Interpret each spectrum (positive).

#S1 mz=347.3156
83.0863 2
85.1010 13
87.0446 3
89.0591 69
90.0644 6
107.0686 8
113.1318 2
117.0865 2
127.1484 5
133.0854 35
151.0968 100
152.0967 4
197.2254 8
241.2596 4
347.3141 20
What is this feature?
[M+H]+ of C20H42O4; probably 2-[2-(2-tetradecoxyethoxy)ethoxy]ethanol, CCCCCCCCCCCCCCOCCOCCOCCO or a near isomer. RT 7.2 min.
Ranked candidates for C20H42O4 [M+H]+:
  72% 2-[2-(2-tetradecoxyethoxy)ethoxy]ethanol, CCCCCCCCCCCCCCOCCOCCOCCO
  28% not listed

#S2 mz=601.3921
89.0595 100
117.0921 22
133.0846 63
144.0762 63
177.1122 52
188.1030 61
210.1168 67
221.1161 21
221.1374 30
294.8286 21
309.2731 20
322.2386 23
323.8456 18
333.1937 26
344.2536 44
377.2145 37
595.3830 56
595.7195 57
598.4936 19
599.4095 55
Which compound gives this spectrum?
By mass alone: 144.0762 C5H10N3O2+, 89.0595 C4H9O2+. Commonly read as 89.0595 (polyethylene glycol unit), though other structures fit. No formula scored well. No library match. RT 7.2 min.

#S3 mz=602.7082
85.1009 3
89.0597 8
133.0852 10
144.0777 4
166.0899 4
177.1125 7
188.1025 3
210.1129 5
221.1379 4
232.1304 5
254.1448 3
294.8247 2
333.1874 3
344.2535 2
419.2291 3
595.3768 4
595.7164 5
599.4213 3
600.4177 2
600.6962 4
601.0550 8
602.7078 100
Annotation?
By mass alone: 89.0597 C4H9O2+, 85.1009 C6H13+. Commonly read as 89.0597 (polyethylene glycol unit), though other structures fit. No formula scored well. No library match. RT 7.2 min.
